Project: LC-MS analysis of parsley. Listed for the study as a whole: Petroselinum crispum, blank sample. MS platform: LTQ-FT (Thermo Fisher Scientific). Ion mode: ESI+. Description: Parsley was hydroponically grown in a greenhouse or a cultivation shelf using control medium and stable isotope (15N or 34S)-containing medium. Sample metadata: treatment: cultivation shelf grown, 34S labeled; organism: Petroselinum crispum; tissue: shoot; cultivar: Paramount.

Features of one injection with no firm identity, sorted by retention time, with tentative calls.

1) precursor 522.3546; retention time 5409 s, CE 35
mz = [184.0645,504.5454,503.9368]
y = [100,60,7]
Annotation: Best ion formula, uncertain: C26H53NO7P+. Likely class: Glycerophospholipids. Estimated probability 0.64.

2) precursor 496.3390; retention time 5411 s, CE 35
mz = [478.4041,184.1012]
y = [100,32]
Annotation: Best ion formula, uncertain: C24H51NO7P+. This scan alone may not settle the call. Some main peaks are unassigned, so the spectrum may be mixed.

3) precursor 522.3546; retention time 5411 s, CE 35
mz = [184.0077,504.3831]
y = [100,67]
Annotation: Best ion formula, uncertain: C26H53NO7P+. This scan alone may not settle the call.

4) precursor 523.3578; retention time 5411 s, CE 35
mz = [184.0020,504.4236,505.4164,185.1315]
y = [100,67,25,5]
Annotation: Best ion formula, uncertain: C26H53NO7P+. The selected precursor is its M+1 isotope peak.

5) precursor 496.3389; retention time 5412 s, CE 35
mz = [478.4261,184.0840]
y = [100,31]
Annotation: Best ion formula, uncertain: C24H51NO7P+. This scan alone may not settle the call. Some main peaks are unassigned, so the spectrum may be mixed.

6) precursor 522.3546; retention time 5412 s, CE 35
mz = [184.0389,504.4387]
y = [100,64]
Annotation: Best ion formula, uncertain: C26H53NO7P+. This scan alone may not settle the call.

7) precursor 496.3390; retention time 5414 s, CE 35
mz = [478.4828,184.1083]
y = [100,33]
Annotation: Best ion formula, uncertain: C24H51NO7P+. This scan alone may not settle the call. Some main peaks are unassigned, so the spectrum may be mixed.

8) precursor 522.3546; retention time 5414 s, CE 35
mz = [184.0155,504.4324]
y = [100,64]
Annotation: Best ion formula, uncertain: C26H53NO7P+. This scan alone may not settle the call. Estimated probability 0.71.
Annotated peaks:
  184.0155 C7H7NO3P+

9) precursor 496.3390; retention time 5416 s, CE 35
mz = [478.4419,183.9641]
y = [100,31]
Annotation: Best ion formula, uncertain: C24H51NO7P+. Some main peaks are unassigned, so the spectrum may be mixed.

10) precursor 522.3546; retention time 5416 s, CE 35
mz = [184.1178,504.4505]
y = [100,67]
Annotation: Best ion formula, uncertain: C26H53NO7P+. This scan alone may not settle the call. Some main peaks are unassigned, so the spectrum may be mixed.

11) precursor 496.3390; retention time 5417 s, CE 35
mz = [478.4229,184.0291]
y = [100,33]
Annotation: Best ion formula, uncertain: C24H51NO7P+. This scan alone may not settle the call. Some main peaks are unassigned, so the spectrum may be mixed.

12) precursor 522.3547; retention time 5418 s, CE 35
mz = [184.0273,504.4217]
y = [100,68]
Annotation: Best ion formula, uncertain: C26H53NO7P+. This scan alone may not settle the call.

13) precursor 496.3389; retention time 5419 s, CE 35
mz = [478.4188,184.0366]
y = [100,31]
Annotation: Best ion formula, uncertain: C24H51NO7P+. This scan alone may not settle the call. Some main peaks are unassigned, so the spectrum may be mixed.

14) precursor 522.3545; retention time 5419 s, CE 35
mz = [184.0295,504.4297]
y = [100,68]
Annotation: Best ion formula, uncertain: C26H53NO7P+. This scan alone may not settle the call.

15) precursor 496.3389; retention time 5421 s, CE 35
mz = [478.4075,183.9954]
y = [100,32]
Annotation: Best ion formula, uncertain: C24H51NO7P+. Some main peaks are unassigned, so the spectrum may be mixed.
